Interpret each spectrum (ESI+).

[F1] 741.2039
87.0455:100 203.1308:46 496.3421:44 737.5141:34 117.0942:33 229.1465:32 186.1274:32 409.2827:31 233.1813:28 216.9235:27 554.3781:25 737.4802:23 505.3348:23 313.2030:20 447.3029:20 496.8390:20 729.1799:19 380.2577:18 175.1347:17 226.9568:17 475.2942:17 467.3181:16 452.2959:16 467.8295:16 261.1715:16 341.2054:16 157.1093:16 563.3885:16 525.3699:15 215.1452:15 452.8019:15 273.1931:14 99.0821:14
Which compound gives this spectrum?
Tentative composition C36H37O17+. Some main peaks are unassigned, so the spectrum may be mixed. Retention time: 10.7 min.

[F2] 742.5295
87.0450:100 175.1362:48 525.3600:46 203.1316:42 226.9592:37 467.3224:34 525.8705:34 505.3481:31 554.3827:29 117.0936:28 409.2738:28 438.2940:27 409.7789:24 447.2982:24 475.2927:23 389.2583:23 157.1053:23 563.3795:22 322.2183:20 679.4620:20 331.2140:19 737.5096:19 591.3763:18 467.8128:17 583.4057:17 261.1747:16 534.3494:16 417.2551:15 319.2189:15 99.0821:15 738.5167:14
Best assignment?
By mass alone: 99.0821 C6H11O+, 87.0450 C4H7O2+. Retention time: 10.8 min.

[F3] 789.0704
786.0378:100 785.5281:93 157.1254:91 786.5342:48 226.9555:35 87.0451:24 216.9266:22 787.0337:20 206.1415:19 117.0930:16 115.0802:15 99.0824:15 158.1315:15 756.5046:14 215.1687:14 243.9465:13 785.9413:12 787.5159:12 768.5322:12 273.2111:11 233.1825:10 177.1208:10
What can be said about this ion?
By mass alone: 117.0930 C6H13O2+, 99.0824 C6H11O+, 87.0451 C4H7O2+. Retention time: 10.8 min.

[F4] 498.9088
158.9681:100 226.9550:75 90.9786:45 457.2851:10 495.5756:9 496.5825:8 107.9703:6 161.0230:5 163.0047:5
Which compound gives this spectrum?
Reads as salt cluster ion (C7H3O10F6Na6+). (p = 0.96). Retention time: 10.8 min.

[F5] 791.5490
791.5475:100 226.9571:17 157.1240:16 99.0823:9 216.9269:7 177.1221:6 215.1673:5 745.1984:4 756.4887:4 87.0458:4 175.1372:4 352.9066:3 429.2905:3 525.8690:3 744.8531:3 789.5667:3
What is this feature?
By mass alone: 99.0823 C6H11O+, 87.0458 C4H7O2+. Retention time: 10.8 min.

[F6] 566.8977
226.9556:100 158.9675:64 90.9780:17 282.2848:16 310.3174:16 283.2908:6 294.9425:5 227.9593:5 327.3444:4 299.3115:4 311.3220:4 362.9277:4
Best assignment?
Reads as inorganic or metal-containing ion. (p = 0.80). Retention time: 10.9 min.

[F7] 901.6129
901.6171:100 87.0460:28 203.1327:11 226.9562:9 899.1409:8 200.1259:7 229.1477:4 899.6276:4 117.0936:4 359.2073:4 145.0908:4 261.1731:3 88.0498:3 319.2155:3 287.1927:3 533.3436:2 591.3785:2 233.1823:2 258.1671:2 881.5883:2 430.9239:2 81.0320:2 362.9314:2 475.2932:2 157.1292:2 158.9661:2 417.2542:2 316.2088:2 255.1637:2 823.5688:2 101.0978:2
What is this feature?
By mass alone: 101.0978 C6H13O+, 87.0460 C4H7O2+. Retention time: 10.9 min.

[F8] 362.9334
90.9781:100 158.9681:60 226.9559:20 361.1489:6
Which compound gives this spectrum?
Reads as salt cluster ion (C2H9O10SNa6+). (p = 0.97). Retention time: 10.9 min.

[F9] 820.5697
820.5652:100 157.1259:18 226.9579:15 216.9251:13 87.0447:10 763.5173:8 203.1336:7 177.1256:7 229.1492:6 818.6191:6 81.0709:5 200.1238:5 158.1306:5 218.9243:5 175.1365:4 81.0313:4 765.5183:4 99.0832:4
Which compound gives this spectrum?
By mass alone: 87.0447 C4H7O2+, 81.0709 C6H9+. Retention time: 11.0 min.

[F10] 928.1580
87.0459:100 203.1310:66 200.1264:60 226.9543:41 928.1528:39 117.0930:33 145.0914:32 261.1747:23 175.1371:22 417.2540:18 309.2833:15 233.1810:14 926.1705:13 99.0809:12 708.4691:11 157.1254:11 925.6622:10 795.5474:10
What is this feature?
By mass alone: 117.0930 C6H13O2+, 87.0459 C4H7O2+. Retention time: 11.1 min.

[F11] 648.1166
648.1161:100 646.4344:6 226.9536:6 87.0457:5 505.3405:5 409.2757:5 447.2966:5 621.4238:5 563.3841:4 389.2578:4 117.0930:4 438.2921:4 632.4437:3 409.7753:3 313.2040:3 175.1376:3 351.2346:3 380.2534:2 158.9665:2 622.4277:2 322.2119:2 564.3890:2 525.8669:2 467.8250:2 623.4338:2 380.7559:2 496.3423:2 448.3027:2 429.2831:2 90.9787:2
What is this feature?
Reads as inorganic or metal-containing ion. A better scan would help confirm this. (p = 0.74). Retention time: 11.2 min.

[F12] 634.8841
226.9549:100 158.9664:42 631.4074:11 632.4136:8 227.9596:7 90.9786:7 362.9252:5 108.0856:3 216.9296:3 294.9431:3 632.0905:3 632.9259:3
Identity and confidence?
Reads as inorganic or metal-containing ion. (p = 0.80). Retention time: 11.3 min.

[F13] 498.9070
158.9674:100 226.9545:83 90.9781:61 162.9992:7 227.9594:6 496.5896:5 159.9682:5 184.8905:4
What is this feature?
Reads as salt cluster ion (C7H3O10F6Na6+). (p = 0.96). Retention time: 11.4 min.

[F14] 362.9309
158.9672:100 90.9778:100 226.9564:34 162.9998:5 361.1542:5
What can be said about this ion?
Reads as salt cluster ion (C2H9O10SNa6+). (p = 0.97). Retention time: 11.5 min.

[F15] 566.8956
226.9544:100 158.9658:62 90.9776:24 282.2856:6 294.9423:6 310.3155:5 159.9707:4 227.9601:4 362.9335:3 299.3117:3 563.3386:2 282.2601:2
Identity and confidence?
Reads as inorganic or metal-containing ion. (p = 0.80). Retention time: 11.5 min.

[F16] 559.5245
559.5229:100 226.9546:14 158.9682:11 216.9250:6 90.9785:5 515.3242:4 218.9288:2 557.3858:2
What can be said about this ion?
Composition C34H68N2NaO2+; not identified further. This ion alone may not settle the call. Retention time: 11.6 min.

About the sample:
Sample origin: Mus musculus
Mass spectrometer: maXis
Preparation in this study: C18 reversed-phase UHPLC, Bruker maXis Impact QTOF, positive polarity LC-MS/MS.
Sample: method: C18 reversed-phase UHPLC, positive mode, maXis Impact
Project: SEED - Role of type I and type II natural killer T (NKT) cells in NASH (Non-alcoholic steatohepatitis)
